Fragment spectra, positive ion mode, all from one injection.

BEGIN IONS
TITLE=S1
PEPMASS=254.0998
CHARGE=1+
86.0602 3
87.0441 59 C4H7O2+
172.0969 100 C8H14NO3+
186.1126 4
194.0790 7 C8H13NNaO3+
254.0997 15 C10H17NNaO5+ (precursor)
END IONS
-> [M+Na]+ of C10H17NO5; best candidate, uncertain: 2-[acetyl(2-acetyloxyethyl)amino]ethyl acetate, CC(=O)OCCN(CCOC(C)=O)C(C)=O. Class: Carboxylic acids and derivatives. RT 6.3 min.
Possible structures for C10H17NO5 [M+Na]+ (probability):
2-[acetyl(2-acetyloxyethyl)amino]ethyl acetate, CC(=O)OCCN(CCOC(C)=O)C(C)=O, p=0.65
other, p=0.35

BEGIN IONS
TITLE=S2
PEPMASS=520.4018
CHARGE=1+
93.9220 2
149.0960 20 C10H13O+
163.1119 4
177.1996 3
190.1227 14 C12H16NO+
191.1072 34 C12H15O2+
199.0955 3
209.1177 10 C12H17O3+
232.1330 23 C14H18NO2+
250.1440 100 C14H20NO3+
278.1378 38 C15H20NO4+
296.1497 11 C15H22NO5+
408.2771 10
520.4019 92 C31H54NO5+ (precursor)
END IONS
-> Ion formula probably C31H54NO5+. RT 6.2 min.

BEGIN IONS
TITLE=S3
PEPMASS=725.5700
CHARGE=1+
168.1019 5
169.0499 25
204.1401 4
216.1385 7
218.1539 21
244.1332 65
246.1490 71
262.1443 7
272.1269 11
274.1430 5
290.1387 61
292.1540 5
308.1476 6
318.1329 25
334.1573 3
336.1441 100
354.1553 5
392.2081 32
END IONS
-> Ranked ion formulas (unconfirmed): C41H77N2O8+, score 0.21. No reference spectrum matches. RT 6.4 min.

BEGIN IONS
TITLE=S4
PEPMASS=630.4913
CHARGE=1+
123.0805 8 C8H11O+
141.0545 6 C7H9O3+
151.0753 26 C9H11O2+
155.0700 4
167.0702 8 C9H11O3+
169.0495 38 C8H9O4+
169.0861 13 C9H13O3+
179.0699 8 C10H11O3+
195.0654 28 C10H11O4+
197.0810 26 C10H13O4+
213.0751 4 C10H13O5+
223.0609 22 C11H11O5+
241.0707 100 C11H13O6+
259.0803 6 C11H15O7+
297.1328 36 C15H21O6+
315.1428 6 C15H23O7+
371.2068 4
447.3475 4
END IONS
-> C35H68NO8+; most likely C35H64O8 as [M+NH4]+. No structure assigned. RT 6.4 min.

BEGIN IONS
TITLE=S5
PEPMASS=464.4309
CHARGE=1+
83.0857 3
85.1013 16 C6H13+
89.0598 100
97.1012 5 C7H13+
107.0704 6 C4H11O3+
111.1169 3
133.0860 43
151.0963 6 C6H15O4+
177.1122 9
195.1228 40 C8H19O5+
341.3412 2
447.3457 4
447.4039 30 C26H55O5+
END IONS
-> Tentatively 2-[2-[2-(2-octadecoxyethoxy)ethoxy]ethoxy]ethanol, CCCCCCCCCCCCCCCCCCOCCOCCOCCOCCO or a related isomer (C26H54O5, [M+NH4]+). RT 6.2 min.
Possible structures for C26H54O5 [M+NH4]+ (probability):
2-[2-[2-(2-octadecoxyethoxy)ethoxy]ethoxy]ethanol, CCCCCCCCCCCCCCCCCCOCCOCCOCCOCCO, p=0.69
other, p=0.31

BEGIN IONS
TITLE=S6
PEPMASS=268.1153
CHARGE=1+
87.0442 45 C4H7O2+
90.9765 30
98.9840 2
101.0598 55 C5H9O2+
158.9634 7
166.0154 2
168.0847 2
172.0969 76 C8H14NO3+
186.1126 100 C9H16NO3+
194.0782 5 C8H13NNaO3+
195.1226 3
208.0942 3
217.1817 2
257.8850 2
268.1153 28 C11H19NNaO5+ (precursor)
END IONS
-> Ion formula probably C11H19NNaO5+. This ion alone may not settle the call. RT 6.3 min.

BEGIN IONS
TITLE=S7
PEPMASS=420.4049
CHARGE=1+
85.1014 16 C6H13+
89.0598 100
107.0703 2
133.0859 26
151.0966 57 C6H15O4+
403.3778 13 C24H51O4+
END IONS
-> Tentatively 2-[2-(2-octadecoxyethoxy)ethoxy]ethanol, CCCCCCCCCCCCCCCCCCOCCOCCOCCO or a related isomer (C24H50O4, [M+NH4]+). RT 6.2 min.
Possible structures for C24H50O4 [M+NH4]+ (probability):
2-[2-(2-octadecoxyethoxy)ethoxy]ethanol, CCCCCCCCCCCCCCCCCCOCCOCCOCCO, p=0.66
CC(C)CCCCCCCCCCCCCCCOCCOCCOCCO (in silico), p=0.03
other, p=0.31

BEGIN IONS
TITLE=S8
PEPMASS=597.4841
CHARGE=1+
107.0492 7 C7H7O+
121.0649 3
150.0915 5 C9H12NO+
163.1118 13 C11H15O+
165.1275 8 C11H17O+
168.1019 6 C9H14NO2+
190.1227 23 C12H16NO+
191.1069 2
192.1383 40 C12H18NO+
218.1175 10 C13H16NO2+
236.1283 16 C13H18NO3+
238.1445 3
254.1381 2
264.1228 100 C14H18NO4+
282.1332 64 C14H20NO5+
338.1957 12
447.3460 3
END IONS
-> Ion formula probably C34H65N2O6+. This ion alone may not settle the call. RT 6.1 min.

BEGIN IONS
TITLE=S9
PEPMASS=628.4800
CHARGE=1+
115.0392 3
125.0234 6 C6H5O3+
147.0446 2
149.0599 55 C9H9O2+
177.0545 14 C10H9O3+
179.0335 25 C9H7O4+
193.0497 8 C10H9O4+
195.0651 10 C10H11O4+
221.0447 87 C11H9O5+
239.0549 100 C11H11O6+
257.0650 7 C11H13O7+
295.1177 29 C15H19O6+
313.1271 15 C15H21O7+
351.1788 3
369.1906 8
447.3459 3
END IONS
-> Ion formula probably C35H66NO8+. RT 6.4 min.

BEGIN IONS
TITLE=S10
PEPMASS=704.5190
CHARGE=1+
79.0543 2
81.0702 17 C6H9+
83.0856 9 C6H11+
93.0699 4
95.0855 18 C7H11+
97.1012 3
109.1011 11 C8H13+
121.1013 2
123.1172 3
169.0262 8 C4H10O5P+
239.2366 3
263.2372 2
394.7944 2
575.5040 100 C37H67O4+
595.8077 2
END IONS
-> Tentatively CCCCCC=CCC=CCCCCCCCC(=O)OC(COC(=O)CCCCCCCCCCCCCCC)COP(=O)(O)OC or a related isomer (C38H71O8P, [M+NH4]+). RT 6.5 min.
Possible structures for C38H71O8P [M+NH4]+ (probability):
CCCCCC=CCC=CCCCCCCCC(=O)OC(COC(=O)CCCCCCCCCCCCCCC)COP(=O)(O)OC, p=0.55
CCCCCC=CCC=CCCCCCCCC(=O)OCC(COP(=O)(O)OC)OC(=O)CCCCCCCCCCCCCCC (in silico), p=0.04
CCCCCC=CCCCCCCCC(=O)OCC(COP(=O)(O)OC)OC(=O)CCCCCCCC=CCCCCCCCCC, p=0.03
other, p=0.38

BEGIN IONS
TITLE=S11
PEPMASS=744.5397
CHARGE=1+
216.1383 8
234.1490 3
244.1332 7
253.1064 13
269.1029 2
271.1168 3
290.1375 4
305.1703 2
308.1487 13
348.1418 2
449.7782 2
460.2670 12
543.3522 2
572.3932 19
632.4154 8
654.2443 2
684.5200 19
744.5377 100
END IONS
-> Neutral losses: C2H4O2 to 684.5200. Ranked ion formulas (unconfirmed): C42H75NNaO8+, score 0.19. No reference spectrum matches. RT 6.5 min.

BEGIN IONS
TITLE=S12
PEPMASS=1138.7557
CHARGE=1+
83.0493 9 C5H7O+
89.9358 4
107.0491 27 C7H7O+
149.0605 7 C9H9O2+
163.1120 61 C11H15O+
205.1225 8 C13H17O2+
219.1749 100 C15H23O+
415.1780 19 C26H25NO4+•
471.2384 9 C27H35O7+
563.2279 75
611.6899 6
619.2914 45
675.3519 39 C40H51O9+
729.2924 18 C41H45O12+
731.4124 48 C44H59O9+
785.3506 8 C45H53O12+
787.4765 17 C48H67O9+
END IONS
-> Ion formula probably C69H104NO12+. RT 6.2 min.
Possible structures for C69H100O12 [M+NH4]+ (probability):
CC(C)(C)c1cc(CCC(=O)OC(OC(=O)CCc2cc(C(C)(C)C)c(O)c(C(C)(C)C)c2)(OC(=O)CCc2cc(C(C)(C)C)c(O)c(C(C)(C)C)c2)OC(=O)CCc2cc(C(C)(C)C)c(O)c(C(C)(C)C)c2)cc(C(C)(C)C)c1O, p=0.11
CC(C)(C)c1cc(CCC(=O)OCC(COC(=O)CCc2cc(C(C)(C)C)c(O)c(C(C)(C)C)c2)(COC(=O)CCc2cc(C(C)(C)C)c(O)c(C(C)(C)C)c2)COC(=O)CCc2cc(C(C)(C)C)c(O)c(C(C)(C)C)c2)ccc1O, p=0.09
other, p=0.80

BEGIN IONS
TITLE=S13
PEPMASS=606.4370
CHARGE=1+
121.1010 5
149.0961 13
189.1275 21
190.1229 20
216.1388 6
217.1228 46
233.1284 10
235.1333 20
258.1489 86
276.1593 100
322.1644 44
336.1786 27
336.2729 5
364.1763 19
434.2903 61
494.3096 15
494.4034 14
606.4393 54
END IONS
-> Ranked ion formulas (unconfirmed): C35H60NO7+, score 0.77. Under C35H60NO7+: peaks explained: 494.3096 C27H44NO7+, 434.2903 C25H40NO5+, 364.1763 C19H26NO6+, 336.2729 C17H38NO5+, 322.1644 C17H24NO5+, 276.1593 C16H22NO3+, 258.1489 C16H20NO2+, 235.1333 C14H19O3+, 217.1228 C14H17O2+, 216.1388 C14H18NO+, 190.1229 C12H16NO+, 189.1275 C13H17O+, 149.0961 C10H13O+, 121.1010 C9H13+. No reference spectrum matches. RT 6.1 min.

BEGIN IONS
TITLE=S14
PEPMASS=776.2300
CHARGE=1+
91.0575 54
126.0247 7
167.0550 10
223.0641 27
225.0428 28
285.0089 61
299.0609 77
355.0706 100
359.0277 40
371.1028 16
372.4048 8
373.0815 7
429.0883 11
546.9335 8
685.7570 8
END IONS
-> Reads as siloxane background ion. RT 6.3 min.

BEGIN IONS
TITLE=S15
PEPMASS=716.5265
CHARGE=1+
91.9807 6
112.0216 5
177.0914 11 C11H13O2+
190.8235 6
193.0863 9 C11H13O3+
195.1009 8 C11H15O3+
221.0807 50 C12H13O4+
223.0970 12 C12H15O4+
249.0759 100 C13H13O5+
267.0854 96
285.0691 7
285.0954 56
341.1605 35
453.2863 7
575.5018 25 C37H67O4+
633.6188 6
END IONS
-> Ion formula probably C39H75NO8P+. This scan alone may not settle the call. RT 6.3 min.

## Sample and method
Instrument: Q-Exactive
Sample metadata: run type: blank
Project: Corn Time Laps II
